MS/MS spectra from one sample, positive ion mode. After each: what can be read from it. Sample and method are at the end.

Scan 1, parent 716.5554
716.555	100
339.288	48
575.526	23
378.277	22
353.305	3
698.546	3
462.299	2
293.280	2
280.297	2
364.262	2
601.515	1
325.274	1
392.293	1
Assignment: Best ion formula, uncertain: C40H79NO7P+. Class: Glycerophospholipids. A better scan would help confirm this. Retention 444 s.
Peaks:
m/z 716.555 precursor
m/z 698.546 C40H77NO6P+ loss of H2O
m/z 462.299 C23H45NO6P+
m/z 378.277 C19H41NO4P+
m/z 353.305 C22H41O3+
m/z 339.288 C21H39O3+

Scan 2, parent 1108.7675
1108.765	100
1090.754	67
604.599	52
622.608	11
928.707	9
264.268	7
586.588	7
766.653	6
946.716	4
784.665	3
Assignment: The ion is C58H110NO18+. Retention 446 s.

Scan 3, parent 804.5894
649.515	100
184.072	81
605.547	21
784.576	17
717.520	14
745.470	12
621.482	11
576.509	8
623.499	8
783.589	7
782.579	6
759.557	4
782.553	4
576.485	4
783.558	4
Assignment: Best ion formula, uncertain: C47H83NO7P+. Retention 382 s.
Peaks:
m/z 717.520 C43H74O6P+ loss of C4H9NO
m/z 621.482 C34H70O7P+ loss of C13H13N
m/z 576.509 C33H71NO4P+
m/z 184.072 C5H15NO4P+

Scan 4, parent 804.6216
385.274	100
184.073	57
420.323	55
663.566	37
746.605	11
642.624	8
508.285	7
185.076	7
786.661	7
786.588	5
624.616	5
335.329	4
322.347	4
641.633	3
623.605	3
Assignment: Best ion formula, uncertain: C46H88NNaO6P+. This ion alone may not settle the call. Retention 461 s.

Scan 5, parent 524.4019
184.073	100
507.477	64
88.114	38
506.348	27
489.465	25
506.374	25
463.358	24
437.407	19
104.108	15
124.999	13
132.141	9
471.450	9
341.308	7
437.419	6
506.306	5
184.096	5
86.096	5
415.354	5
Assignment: Low-mass fragments fit 104.108 C5H14NO+, 86.096 C5H12N+. Possible markers: 104.108 (choline). Retention 293 s.

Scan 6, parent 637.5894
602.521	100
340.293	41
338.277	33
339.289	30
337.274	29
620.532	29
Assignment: Best ion formula, uncertain: C39H77N2O4+. Much of the strong signal is not assigned to this ion. Retention 459 s.

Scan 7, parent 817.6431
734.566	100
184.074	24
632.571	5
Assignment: Ion C45H90N2O8P+, likely [M+NH4]+ of C45H86NO8P; structure open. Retention 400 s.
Peaks:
m/z 734.566 C40H81NO8P+ loss of C5H9N
m/z 184.074 C5H15NO4P+

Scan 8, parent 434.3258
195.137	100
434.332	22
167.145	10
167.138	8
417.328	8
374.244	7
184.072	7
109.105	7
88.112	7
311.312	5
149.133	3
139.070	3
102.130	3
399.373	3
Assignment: Ranked ion formulas (unconfirmed): C26H44NO4+ (score 0.54, explains 42%). If right, neutral C26H43NO4, [M+H]+. Assuming C26H44NO4+: assigned ions: 195.137 C12H19O2+, 88.112 C5H14N+. Retention 243 s.

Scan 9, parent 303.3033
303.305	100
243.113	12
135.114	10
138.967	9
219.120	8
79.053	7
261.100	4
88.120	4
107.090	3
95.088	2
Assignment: Best ion formula, uncertain: C22H39+. A better scan would help confirm this. Retention 270 s.

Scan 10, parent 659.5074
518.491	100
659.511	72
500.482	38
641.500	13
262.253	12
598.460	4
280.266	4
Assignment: Tentatively the lipid PE-Cer 34:2;O2 (C36H71N2O6P, [M+H]+). Retention 322 s.
Peaks:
m/z 659.511 precursor
m/z 641.500 C36H70N2O5P+ loss of H2O
m/z 598.460 C34H65NO5P+ loss of C2H7NO
m/z 518.491 C34H64NO2+ loss of C2H8NO4P
m/z 500.482 C34H62NO+ loss of C2H10NO5P
m/z 262.253 C18H32N+

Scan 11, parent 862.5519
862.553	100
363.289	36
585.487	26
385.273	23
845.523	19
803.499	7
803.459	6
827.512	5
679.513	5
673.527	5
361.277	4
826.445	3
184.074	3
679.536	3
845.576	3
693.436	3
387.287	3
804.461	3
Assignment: Best ion formula, uncertain: C48H81NO10P+. Retention 285 s.
Peaks:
m/z 862.553 precursor
m/z 585.487 C38H65O4+
m/z 363.289 C23H39O3+
m/z 184.074 C5H15NO4P+

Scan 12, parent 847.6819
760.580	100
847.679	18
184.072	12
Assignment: Best ion formula, uncertain: C47H96N2O8P+. A better scan would help confirm this. Retention 408 s.

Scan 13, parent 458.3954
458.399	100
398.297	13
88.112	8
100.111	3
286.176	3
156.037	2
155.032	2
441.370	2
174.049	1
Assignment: Neutral losses: NH3 to 441.370. Low-mass fragments fit 88.112 C5H14N+. Retention 279 s.

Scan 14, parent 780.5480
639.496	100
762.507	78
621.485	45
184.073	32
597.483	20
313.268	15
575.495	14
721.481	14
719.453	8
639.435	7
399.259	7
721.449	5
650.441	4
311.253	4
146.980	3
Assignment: Ion C42H80NNaO8P+, likely [M+Na]+ of C42H80NO8P; structure open. This ion alone may not settle the call. Retention 300 s.
Peaks:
m/z 721.481 C39H71NaO8P+ loss of C3H9N

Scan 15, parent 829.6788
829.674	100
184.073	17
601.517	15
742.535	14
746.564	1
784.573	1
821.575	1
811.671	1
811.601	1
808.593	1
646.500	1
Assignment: Best ion formula, uncertain: C47H94N2O7P+. Retention 389 s.

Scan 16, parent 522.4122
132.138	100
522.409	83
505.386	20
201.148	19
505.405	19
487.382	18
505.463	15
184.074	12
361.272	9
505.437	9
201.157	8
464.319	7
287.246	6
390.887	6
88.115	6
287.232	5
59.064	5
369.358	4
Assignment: Ranked ion formulas (unconfirmed): C31H56NO5+ (score 0.73, explains 51%). Assuming C31H56NO5+: fragments: 505.386 C31H53O5+, 361.272 C23H37O3+, 201.148 C11H21O3+. Neutral losses: NH3 to 505.386. Retention 297 s.

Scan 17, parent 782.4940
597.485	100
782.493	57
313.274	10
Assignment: Best ion formula, uncertain: C42H73NO10P+. Retention 285 s.

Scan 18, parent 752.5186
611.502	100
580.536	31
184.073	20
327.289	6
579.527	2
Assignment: The ion is C42H75NO8P+. Retention 374 s.

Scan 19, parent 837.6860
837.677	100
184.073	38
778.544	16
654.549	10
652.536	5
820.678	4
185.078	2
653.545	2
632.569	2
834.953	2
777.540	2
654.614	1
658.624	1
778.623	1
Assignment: Likely the lipid SM 44:4;O2 (C49H93N2O6P, [M+H]+). Retention 453 s.
Peaks:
m/z 837.677 precursor
m/z 820.678 C49H93N2O5P+•
m/z 184.073 C5H15NO4P+

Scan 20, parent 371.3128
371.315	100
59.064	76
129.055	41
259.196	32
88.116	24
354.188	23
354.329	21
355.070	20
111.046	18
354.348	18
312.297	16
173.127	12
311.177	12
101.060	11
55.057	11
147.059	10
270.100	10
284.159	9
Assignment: The ion is C22H43O4+. A better scan would help confirm this. Retention 255 s.

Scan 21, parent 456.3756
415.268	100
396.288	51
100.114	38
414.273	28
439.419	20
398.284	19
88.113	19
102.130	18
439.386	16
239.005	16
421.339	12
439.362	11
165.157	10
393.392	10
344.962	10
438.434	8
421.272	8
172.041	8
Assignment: Neutral losses: H2O + NH3 to 421.339. Low-mass fragments fit 88.113 C5H14N+. Retention 256 s.

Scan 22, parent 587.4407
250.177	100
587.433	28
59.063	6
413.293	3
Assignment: Best ion formula, uncertain: C35H59N2O5+. This ion alone may not settle the call. Retention 289 s.

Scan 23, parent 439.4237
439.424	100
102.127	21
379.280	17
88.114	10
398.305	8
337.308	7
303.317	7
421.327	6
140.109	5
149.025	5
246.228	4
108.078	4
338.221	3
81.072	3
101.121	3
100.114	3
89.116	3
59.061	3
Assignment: Low-mass fragments fit 102.127 C6H16N+, 59.061 C2H7N2+. Retention 261 s.

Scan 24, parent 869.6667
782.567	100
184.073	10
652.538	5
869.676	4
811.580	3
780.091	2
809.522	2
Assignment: Ion C49H94N2O8P+, likely [M+NH4]+ of C49H90NO8P; structure open. A better scan would help confirm this. Retention 362 s.
Peaks:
m/z 869.676 precursor
m/z 782.567 C44H81NO8P+ loss of C5H13N
m/z 184.073 C5H15NO4P+

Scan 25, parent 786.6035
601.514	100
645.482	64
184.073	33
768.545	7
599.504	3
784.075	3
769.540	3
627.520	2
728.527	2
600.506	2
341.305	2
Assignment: Best ion formula, uncertain: C44H85NO8P+. A better scan would help confirm this. Retention 341 s.

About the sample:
Organism: Mus musculus
Run details: genotype: db/db; health: diabetic; enos background: +/+; material: kidney
Title: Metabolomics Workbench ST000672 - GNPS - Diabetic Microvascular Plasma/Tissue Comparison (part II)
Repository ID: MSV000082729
